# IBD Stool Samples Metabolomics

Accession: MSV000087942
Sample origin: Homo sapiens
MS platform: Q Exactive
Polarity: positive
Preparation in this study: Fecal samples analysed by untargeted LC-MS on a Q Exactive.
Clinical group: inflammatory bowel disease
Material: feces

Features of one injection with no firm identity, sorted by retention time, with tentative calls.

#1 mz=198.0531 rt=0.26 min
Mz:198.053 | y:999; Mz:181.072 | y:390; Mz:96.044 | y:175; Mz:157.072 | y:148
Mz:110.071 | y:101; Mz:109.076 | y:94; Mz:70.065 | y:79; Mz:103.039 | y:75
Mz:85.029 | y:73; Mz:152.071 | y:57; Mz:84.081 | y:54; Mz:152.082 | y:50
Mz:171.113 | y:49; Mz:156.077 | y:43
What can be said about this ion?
Ion formula probably C7H13KNO3+. Another ion of the same compound would help confirm this.

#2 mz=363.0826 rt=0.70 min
Mz:363.083 | y:999 | ann:C16H15N2O8+ (precursor); Mz:345.072 | y:509 | ann:C16H13N2O7+; Mz:136.040 | y:369 | ann:C7H6NO2+; Mz:164.034 | y:315 | ann:C8H6NO3+
Mz:327.061 | y:130 | ann:C16H11N2O6+; Mz:86.035 | y:128; Mz:346.075 | y:119; Mz:278.114 | y:102
Mz:154.050 | y:96 | ann:C7H8NO3+; Mz:86.097 | y:87; Mz:60.056 | y:59; Mz:317.077 | y:50 | ann:C15H13N2O6+
Mz:299.067 | y:48 | ann:C15H11N2O5+; Mz:185.056 | y:46 | ann:C7H9N2O4+
Identity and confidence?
Ion formula probably C16H15N2O8+.

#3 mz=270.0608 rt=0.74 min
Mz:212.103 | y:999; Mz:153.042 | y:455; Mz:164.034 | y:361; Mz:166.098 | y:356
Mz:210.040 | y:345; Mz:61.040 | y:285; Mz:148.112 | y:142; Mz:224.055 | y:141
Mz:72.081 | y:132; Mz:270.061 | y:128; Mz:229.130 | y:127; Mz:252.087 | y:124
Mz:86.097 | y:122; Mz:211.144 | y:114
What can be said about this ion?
Likely formula C11H11NO7 ([M+H]+, ion C11H12NO7+).

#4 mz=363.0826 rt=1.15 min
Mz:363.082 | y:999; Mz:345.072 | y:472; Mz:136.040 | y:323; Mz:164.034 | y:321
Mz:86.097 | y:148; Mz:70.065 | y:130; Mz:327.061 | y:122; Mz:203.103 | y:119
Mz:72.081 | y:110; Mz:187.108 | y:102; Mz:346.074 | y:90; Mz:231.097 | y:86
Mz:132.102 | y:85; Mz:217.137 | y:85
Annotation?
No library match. Formula: undetermined. Neutral losses: H2O to 345.072, 2 H2O to 327.061. Fragments with one fitting formula: 132.102 C6H14NO2+, 86.097 C5H12N+, 72.081 C4H10N+, 70.065 C4H8N+.

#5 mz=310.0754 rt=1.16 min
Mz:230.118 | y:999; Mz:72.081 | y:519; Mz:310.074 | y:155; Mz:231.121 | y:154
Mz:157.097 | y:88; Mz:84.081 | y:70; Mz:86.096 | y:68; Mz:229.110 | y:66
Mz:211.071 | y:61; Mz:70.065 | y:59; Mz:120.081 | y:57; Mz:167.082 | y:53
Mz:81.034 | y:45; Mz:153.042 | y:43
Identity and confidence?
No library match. Tentative formulas, best first: C14H16NO5S+ (76% of fragment height). Neutral losses: SO3 to 230.118. Fragments with one fitting formula: 120.081 C8H10N+, 86.096 C5H12N+, 84.081 C5H10N+, 72.081 C4H10N+, 70.065 C4H8N+.

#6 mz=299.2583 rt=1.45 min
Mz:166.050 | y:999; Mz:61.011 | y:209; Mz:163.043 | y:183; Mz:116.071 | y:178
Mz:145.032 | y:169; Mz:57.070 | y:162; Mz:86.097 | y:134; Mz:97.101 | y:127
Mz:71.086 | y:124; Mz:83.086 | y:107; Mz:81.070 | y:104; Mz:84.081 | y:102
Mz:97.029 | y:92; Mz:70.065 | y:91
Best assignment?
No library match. Formula: undetermined. Fragments with one fitting formula: 97.101 C7H13+, 97.029 C5H5O2+, 86.097 C5H12N+, 84.081 C5H10N+, 83.086 C6H11+, 81.070 C6H9+, 71.086 C5H11+, 70.065 C4H8N+, 57.070 C4H9+.

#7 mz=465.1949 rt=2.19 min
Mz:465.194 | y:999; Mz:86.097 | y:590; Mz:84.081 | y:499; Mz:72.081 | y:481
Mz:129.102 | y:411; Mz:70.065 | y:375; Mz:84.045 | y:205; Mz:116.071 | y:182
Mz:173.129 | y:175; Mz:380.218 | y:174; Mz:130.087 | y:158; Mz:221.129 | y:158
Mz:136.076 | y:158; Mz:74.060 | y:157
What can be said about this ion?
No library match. Tentative formulas, best first: C16H29N6O10+ (92% of fragment height). Fragments with one fitting formula: 173.129 C8H17N2O2+, 136.076 C8H10NO+, 130.087 C6H12NO2+, 129.102 C6H13N2O+, 116.071 C5H10NO2+, 86.097 C5H12N+, 84.081 C5H10N+, 84.045 C4H6NO+, 74.060 C3H8NO+, 72.081 C4H10N+, 70.065 C4H8N+.

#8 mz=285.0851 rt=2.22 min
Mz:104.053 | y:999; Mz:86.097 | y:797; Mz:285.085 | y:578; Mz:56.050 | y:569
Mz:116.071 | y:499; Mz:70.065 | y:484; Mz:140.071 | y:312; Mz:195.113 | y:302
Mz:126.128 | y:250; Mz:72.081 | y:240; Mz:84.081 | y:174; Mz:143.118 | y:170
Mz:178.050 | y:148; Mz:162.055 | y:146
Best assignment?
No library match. Formula: undetermined. Fragments with one fitting formula: 143.118 C7H15N2O+, 140.071 C7H10NO2+, 116.071 C5H10NO2+, 86.097 C5H12N+, 84.081 C5H10N+, 72.081 C4H10N+, 70.065 C4H8N+, 56.050 C3H6N+.

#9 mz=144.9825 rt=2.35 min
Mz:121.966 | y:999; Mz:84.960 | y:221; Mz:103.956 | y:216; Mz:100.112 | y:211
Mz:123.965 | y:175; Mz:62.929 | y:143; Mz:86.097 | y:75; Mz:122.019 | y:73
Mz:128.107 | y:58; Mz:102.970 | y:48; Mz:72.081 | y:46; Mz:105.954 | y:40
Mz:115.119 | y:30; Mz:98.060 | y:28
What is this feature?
Reads as inorganic or metal-containing ion.

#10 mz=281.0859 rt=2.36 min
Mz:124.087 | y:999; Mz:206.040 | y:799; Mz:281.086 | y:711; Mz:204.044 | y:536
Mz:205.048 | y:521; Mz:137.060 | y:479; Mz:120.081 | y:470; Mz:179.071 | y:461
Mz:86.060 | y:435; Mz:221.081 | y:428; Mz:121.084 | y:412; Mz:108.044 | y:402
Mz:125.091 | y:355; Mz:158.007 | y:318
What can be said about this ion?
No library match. Formula: undetermined. Fragments with one fitting formula: 137.060 C8H9O2+, 124.087 C6H10N3+, 86.060 C4H8NO+.

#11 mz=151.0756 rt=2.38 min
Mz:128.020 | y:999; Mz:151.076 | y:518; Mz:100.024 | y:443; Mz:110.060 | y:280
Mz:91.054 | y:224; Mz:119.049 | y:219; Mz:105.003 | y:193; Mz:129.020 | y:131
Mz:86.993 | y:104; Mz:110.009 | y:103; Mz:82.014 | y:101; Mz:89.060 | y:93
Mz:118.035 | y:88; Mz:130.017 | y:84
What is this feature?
The ion is C9H11O2+. Another ion of the same compound would help confirm this. Some main peaks are unassigned, so the spectrum may be mixed.

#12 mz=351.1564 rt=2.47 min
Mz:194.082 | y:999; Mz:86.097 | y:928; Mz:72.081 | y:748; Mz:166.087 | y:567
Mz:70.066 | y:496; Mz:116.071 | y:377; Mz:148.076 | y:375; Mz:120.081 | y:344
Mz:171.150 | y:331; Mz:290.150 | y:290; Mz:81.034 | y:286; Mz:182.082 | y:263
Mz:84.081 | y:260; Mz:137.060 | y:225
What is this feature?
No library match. Tentative formulas, best first: C17H23N2O6+ (92% of fragment height). Neutral losses: C8H13NO5 to 148.076. Fragments with one fitting formula: 171.150 C9H19N2O+, 137.060 C8H9O2+, 120.081 C8H10N+, 116.071 C5H10NO2+, 86.097 C5H12N+, 84.081 C5H10N+, 81.034 C5H5O+, 72.081 C4H10N+, 70.066 C4H8N+.

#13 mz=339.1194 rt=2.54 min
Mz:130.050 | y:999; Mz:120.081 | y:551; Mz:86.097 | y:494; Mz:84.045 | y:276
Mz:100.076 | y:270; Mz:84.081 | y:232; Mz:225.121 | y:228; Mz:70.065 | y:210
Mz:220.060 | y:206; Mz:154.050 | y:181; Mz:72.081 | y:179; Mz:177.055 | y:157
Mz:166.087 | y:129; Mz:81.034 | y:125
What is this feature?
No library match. Tentative formulas, best first: C15H19N2O7+ (88% of fragment height). Fragments with one fitting formula: 154.050 C7H8NO3+, 130.050 C5H8NO3+, 120.081 C8H10N+, 100.076 C5H10NO+, 86.097 C5H12N+, 84.081 C5H10N+, 84.045 C4H6NO+, 81.034 C5H5O+, 72.081 C4H10N+, 70.065 C4H8N+.

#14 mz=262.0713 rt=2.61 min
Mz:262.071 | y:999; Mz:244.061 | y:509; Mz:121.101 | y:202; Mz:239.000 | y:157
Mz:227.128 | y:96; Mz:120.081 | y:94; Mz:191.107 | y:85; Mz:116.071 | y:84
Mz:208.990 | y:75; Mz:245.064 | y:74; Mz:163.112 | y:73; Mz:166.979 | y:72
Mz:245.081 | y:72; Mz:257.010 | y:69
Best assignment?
Likely formula C13H11NO5 ([M+H]+, ion C13H12NO5+).

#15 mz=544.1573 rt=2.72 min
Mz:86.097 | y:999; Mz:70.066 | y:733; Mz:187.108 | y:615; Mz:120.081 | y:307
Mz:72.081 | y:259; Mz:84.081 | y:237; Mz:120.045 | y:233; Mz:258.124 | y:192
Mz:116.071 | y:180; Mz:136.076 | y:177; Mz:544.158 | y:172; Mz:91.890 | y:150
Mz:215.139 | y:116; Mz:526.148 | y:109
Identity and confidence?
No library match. Tentative formulas, best first: C25H26N3O11+ (93% of fragment height). Neutral losses: H2O to 526.148. Fragments with one fitting formula: 136.076 C8H10NO+, 120.081 C8H10N+, 116.071 C5H10NO2+, 86.097 C5H12N+, 84.081 C5H10N+, 72.081 C4H10N+, 70.066 C4H8N+.

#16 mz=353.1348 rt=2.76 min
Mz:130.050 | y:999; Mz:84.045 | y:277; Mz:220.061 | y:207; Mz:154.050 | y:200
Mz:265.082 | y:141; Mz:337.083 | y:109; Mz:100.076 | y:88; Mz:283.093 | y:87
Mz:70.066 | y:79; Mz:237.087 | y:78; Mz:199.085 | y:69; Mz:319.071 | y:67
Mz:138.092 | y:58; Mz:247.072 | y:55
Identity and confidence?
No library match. Tentative formulas, best first: C16H21N2O7+ (88% of fragment height). The first would be C16H20N2O7 as [M+H]+. If C16H21N2O7+: main product ions: 283.093 C12H15N2O6+, 265.082 C12H13N2O5+, 247.072 C12H11N2O4+, 237.087 C11H13N2O4+, 220.061 C11H10NO4+, 154.050 C7H8NO3+, 138.092 C8H12NO+, 130.050 C5H8NO3+, 100.076 C5H10NO+, 84.045 C4H6NO+, 70.066 C4H8N+.

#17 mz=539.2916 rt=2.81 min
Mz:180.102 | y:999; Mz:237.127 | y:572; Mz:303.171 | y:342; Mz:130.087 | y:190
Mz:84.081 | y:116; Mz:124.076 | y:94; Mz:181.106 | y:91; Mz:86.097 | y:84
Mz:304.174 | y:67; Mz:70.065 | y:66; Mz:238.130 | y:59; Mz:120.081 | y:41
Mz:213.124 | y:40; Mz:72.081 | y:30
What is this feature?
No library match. Formula: undetermined. Fragments with one fitting formula: 130.087 C6H12NO2+, 124.076 C7H10NO+, 86.097 C5H12N+, 84.081 C5H10N+, 70.065 C4H8N+.

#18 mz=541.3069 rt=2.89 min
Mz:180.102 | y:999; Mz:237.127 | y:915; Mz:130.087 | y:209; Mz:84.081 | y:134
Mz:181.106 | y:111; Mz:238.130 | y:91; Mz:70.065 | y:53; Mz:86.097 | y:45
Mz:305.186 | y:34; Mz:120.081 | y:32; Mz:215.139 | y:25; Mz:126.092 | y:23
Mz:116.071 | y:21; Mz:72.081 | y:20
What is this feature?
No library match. Formula: undetermined. Fragments with one fitting formula: 130.087 C6H12NO2+, 84.081 C5H10N+, 70.065 C4H8N+.

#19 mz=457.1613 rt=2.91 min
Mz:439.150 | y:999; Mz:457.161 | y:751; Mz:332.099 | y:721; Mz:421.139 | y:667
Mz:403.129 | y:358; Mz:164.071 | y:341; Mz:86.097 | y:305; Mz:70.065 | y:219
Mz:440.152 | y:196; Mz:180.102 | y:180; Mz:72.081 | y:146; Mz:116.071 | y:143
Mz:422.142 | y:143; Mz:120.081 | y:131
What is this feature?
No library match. Formula: undetermined. Neutral losses: 2 H2O to 421.139, 3 H2O to 403.129. Fragments with one fitting formula: 120.081 C8H10N+, 116.071 C5H10NO2+, 86.097 C5H12N+, 72.081 C4H10N+, 70.065 C4H8N+.

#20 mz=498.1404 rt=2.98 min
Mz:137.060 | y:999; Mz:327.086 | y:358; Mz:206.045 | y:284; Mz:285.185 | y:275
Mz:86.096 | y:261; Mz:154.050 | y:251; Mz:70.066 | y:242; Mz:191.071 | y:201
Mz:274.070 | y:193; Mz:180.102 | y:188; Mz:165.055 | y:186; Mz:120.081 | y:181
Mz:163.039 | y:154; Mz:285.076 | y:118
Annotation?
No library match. Tentative formulas, best first: C25H24NO10+ (91% of fragment height). If C25H24NO10+: main product ions: 327.086 C18H15O6+, 285.076 C16H13O5+, 274.070 C14H12NO5+, 206.045 C10H8NO4+, 191.071 C11H11O3+, 180.102 C10H14NO2+, 165.055 C9H9O3+, 163.039 C9H7O3+, 154.050 C7H8NO3+, 137.060 C8H9O2+.

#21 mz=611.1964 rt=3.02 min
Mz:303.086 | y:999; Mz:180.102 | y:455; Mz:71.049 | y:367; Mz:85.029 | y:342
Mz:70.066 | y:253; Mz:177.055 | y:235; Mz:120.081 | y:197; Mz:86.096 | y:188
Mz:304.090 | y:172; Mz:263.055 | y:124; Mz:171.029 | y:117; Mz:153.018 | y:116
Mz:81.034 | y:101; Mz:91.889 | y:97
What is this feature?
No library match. Formula: undetermined. Fragments with one fitting formula: 120.081 C8H10N+, 86.096 C5H12N+, 85.029 C4H5O2+, 81.034 C5H5O+, 71.049 C4H7O+, 70.066 C4H8N+.

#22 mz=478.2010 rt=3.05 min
Mz:164.034 | y:999 | ann:C8H6NO3+; Mz:335.106 | y:585 | ann:C16H19N2O4S+; Mz:180.102 | y:264 | ann:C10H14NO2+; Mz:460.190 | y:194 | ann:C23H30N3O5S+
Mz:86.096 | y:190 | ann:C5H12N+; Mz:120.081 | y:178 | ann:C8H10N+; Mz:307.129 | y:147 | ann:C15H19N2O5+; Mz:353.116 | y:121 | ann:C16H21N2O5S+
Mz:72.081 | y:116 | ann:C4H10N+; Mz:70.065 | y:115 | ann:C4H8N+; Mz:112.022 | y:105 | ann:C5H6NS+; Mz:336.109 | y:97
Mz:352.150 | y:81 | ann:C16H22N3O6+; Mz:290.103 | y:80 | ann:C15H16NO5+
Annotation?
Likely formula C23H31N3O6S ([M+H]+, ion C23H32N3O6S+).
Ranked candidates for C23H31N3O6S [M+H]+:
0.07 O=C1CCCc2cc(S(=O)(=O)N3CCC(C(=O)N4CCC5(CC4)OCCO5)CC3)ccc2N1
0.06 CCOc1cc2[nH]c(=S)n(CCCC(=O)N3CCC4(CC3)OCCO4)c(=O)c2cc1OCC
0.04 CCOC(=O)c1[nH]c(CN2CCN(S(=O)(=O)c3ccc(C)cc3)CC2)c(C(=O)OCC)c1C
0.83 other

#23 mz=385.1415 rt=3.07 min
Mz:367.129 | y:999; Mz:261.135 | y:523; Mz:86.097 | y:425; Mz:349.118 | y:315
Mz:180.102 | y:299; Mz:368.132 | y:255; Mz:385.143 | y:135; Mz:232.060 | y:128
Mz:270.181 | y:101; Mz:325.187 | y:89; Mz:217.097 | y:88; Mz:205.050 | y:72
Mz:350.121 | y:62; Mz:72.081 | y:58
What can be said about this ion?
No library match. Formula: undetermined. Fragments with one fitting formula: 86.097 C5H12N+, 72.081 C4H10N+.

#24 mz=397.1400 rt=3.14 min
Mz:379.129 | y:999 | ann:C21H19N2O5+; Mz:180.102 | y:608 | ann:C10H14NO2+; Mz:397.140 | y:384 | ann:C21H21N2O6+ (precursor); Mz:210.113 | y:360 | ann:C11H16NO3+
Mz:361.118 | y:267 | ann:C21H17N2O4+; Mz:380.132 | y:199; Mz:72.081 | y:187 | ann:C4H10N+; Mz:379.296 | y:187
Mz:177.055 | y:180 | ann:C10H9O3+; Mz:273.124 | y:170 | ann:C15H17N2O3+; Mz:181.106 | y:123; Mz:84.081 | y:106 | ann:C5H10N+
Mz:86.097 | y:94 | ann:C5H12N+; Mz:227.118 | y:80 | ann:C14H15N2O+
What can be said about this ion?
Ion formula probably C21H21N2O6+.

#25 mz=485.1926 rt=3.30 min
Mz:180.102 | y:999 | ann:C10H14NO2+; Mz:431.161 | y:755 | ann:C25H23N2O5+; Mz:449.172 | y:698 | ann:C25H25N2O6+; Mz:485.192 | y:653 | ann:C25H29N2O8+ (precursor)
Mz:467.182 | y:644 | ann:C25H27N2O7+; Mz:360.145 | y:240 | ann:C19H22NO6+; Mz:432.164 | y:182; Mz:126.092 | y:172 | ann:C7H12NO+
Mz:70.066 | y:166 | ann:C4H8N+; Mz:468.185 | y:156; Mz:450.175 | y:151; Mz:124.076 | y:148 | ann:C7H10NO+
Mz:91.889 | y:146; Mz:303.171 | y:136 | ann:C17H23N2O3+
Identity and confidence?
Ion formula probably C25H29N2O8+.

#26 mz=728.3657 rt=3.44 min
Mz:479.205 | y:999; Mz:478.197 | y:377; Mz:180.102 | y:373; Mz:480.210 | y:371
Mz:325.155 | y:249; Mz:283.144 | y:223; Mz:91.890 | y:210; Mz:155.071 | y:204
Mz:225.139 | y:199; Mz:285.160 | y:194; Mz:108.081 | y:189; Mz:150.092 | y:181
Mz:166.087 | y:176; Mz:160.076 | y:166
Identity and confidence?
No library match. Formula: undetermined. Fragments with one fitting formula: 155.071 C8H11O3+, 150.092 C9H12NO+, 108.081 C7H10N+.

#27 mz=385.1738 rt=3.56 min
Mz:385.174 | y:999 | ann:C19H26N2NaO5+ (precursor); Mz:220.060 | y:305 | ann:C11H10NO4+; Mz:81.034 | y:92 | ann:C5H5O+; Mz:297.158 | y:75 | ann:C16H22N2NaO2+
Mz:202.051 | y:63 | ann:C11H8NO3+; Mz:262.108 | y:60 | ann:C14H16NO4+; Mz:95.049 | y:58 | ann:C6H7O+; Mz:186.092 | y:57 | ann:C12H12NO+
Mz:81.070 | y:56 | ann:C6H9+; Mz:91.889 | y:50; Mz:137.060 | y:49 | ann:C8H9O2+; Mz:203.071 | y:41 | ann:C12H11O3+
Mz:116.071 | y:37 | ann:C5H10NO2+; Mz:159.117 | y:37 | ann:C12H15+
What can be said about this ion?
Ion formula probably C19H26N2NaO5+. Another ion of the same compound would help confirm this.

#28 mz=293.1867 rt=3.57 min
Mz:168.102 | y:999 | ann:C9H14NO2+; Mz:108.081 | y:275 | ann:C7H10N+; Mz:150.092 | y:200 | ann:C9H12NO+; Mz:169.105 | y:118
Mz:83.086 | y:72 | ann:C6H11+; Mz:126.092 | y:71 | ann:C7H12NO+; Mz:122.097 | y:59 | ann:C8H12N+; Mz:107.086 | y:56 | ann:C8H11+
Mz:81.070 | y:51 | ann:C6H9+; Mz:91.889 | y:47; Mz:95.086 | y:47 | ann:C7H11+; Mz:109.084 | y:45
Mz:132.081 | y:45 | ann:C9H10N+; Mz:178.087 | y:44 | ann:C10H12NO2+
What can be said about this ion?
Ion formula probably C16H25N2O3+. A better scan would help confirm this.

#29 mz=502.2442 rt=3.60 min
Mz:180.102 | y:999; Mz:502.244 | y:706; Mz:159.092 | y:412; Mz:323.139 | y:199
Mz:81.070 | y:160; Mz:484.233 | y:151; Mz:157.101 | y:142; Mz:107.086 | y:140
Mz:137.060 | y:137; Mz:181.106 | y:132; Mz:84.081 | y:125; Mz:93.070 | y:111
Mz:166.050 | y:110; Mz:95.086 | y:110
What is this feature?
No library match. Formula: undetermined. Neutral losses: H2O to 484.233. Fragments with one fitting formula: 159.092 C10H11N2+, 157.101 C12H13+, 107.086 C8H11+, 95.086 C7H11+, 93.070 C7H9+, 84.081 C5H10N+, 81.070 C6H9+.
